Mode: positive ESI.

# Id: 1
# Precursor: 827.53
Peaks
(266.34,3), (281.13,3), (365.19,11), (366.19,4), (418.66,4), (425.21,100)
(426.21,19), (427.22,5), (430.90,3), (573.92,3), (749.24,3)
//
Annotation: Ion formula probably C44H71N6O9+. This ion alone may not settle the call. Retention time: 7.2 min.

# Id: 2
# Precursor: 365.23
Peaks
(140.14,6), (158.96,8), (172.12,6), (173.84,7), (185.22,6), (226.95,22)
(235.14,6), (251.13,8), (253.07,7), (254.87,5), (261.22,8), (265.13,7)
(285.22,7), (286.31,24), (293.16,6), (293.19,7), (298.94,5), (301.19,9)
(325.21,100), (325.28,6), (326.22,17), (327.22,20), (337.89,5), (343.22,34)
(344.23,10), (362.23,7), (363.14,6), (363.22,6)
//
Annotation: Ion formula probably C19H34NaO5+. This scan alone may not settle the call. Retention time: 7.7 min.

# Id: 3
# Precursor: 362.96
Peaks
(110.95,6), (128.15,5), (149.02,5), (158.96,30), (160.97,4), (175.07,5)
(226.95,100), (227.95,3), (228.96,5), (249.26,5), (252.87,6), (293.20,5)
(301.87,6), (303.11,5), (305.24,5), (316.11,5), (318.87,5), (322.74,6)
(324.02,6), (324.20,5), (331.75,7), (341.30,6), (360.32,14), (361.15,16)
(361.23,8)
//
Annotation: Reads as inorganic or metal-containing ion. Retention time: 10.1 min.

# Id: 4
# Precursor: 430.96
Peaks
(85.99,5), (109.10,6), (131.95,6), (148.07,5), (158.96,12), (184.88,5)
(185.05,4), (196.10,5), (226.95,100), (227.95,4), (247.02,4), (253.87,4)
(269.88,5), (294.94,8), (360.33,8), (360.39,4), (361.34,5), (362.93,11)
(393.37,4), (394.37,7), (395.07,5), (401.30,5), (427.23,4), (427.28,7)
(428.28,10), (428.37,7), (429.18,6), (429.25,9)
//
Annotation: Reads as inorganic or metal-containing ion. This scan alone may not settle the call. Retention time: 10.2 min.

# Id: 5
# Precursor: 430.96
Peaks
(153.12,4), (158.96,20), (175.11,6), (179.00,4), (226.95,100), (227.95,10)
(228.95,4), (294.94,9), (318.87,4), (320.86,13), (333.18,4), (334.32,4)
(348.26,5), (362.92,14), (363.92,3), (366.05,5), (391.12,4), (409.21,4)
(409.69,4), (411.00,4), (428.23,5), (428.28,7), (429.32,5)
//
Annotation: Reads as inorganic or metal-containing ion. Retention time: 10.4 min.

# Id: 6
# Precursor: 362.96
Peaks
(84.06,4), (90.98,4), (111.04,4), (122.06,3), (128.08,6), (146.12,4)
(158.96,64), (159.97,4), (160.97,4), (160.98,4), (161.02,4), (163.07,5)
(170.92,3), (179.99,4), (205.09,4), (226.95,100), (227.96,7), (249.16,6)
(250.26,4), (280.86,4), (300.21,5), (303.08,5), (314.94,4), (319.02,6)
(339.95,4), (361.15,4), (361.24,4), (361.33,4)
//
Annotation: Reads as inorganic or metal-containing ion. Retention time: 10.5 min.

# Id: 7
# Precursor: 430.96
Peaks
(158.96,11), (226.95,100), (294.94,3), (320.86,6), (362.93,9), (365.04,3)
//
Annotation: Reads as inorganic or metal-containing ion. Retention time: 10.7 min.

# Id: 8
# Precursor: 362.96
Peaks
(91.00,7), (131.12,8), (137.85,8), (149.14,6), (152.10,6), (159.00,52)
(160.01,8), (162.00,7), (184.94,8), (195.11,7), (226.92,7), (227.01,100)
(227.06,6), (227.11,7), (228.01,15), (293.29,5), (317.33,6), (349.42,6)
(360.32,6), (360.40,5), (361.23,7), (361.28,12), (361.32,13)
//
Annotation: Reads as inorganic or metal-containing ion. This scan alone may not settle the call. Retention time: 11.6 min.

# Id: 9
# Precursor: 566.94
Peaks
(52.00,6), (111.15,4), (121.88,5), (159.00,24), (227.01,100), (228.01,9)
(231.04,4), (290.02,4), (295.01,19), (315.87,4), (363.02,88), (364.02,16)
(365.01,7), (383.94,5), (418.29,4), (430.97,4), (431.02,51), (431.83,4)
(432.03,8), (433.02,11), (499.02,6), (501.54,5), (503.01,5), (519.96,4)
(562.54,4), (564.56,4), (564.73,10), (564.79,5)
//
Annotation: Reads as inorganic or metal-containing ion. This scan alone may not settle the call. Retention time: 11.6 min.

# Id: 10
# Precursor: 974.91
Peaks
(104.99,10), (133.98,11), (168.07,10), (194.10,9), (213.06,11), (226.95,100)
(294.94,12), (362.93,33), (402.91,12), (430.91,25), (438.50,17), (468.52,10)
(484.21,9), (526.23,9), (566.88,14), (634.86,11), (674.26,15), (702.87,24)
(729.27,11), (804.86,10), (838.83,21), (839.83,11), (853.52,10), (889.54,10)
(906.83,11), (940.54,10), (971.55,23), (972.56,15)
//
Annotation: Main product ions: 838.83 C57H108NO2+, 804.86 C54H110NO2+, 194.10 C7H16NO5+. Ion formula probably C62H120NO6+. Retention time: 11.7 min.

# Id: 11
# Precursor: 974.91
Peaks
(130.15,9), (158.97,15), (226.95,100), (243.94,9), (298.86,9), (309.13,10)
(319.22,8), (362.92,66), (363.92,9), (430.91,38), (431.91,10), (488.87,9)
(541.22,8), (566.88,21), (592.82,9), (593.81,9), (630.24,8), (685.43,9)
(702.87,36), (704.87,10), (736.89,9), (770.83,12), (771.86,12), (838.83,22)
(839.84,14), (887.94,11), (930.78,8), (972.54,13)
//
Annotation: Ion formula probably C62H120NO6+. This scan alone may not settle the call. Retention time: 12.1 min.

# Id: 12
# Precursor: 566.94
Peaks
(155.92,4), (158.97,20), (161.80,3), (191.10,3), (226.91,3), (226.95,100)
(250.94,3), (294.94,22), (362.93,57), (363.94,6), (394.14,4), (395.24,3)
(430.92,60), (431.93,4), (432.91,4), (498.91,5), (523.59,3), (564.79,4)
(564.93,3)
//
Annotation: Reads as inorganic or metal-containing ion. Retention time: 12.2 min.

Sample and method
Sample origin: Cyanobacteria
MS platform: maXis
Preparation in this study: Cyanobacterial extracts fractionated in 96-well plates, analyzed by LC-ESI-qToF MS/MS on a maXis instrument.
Sample metadata: method: LC-ESI-qToF MS/MS, maXis
Data set: Cyanobacteria
Repository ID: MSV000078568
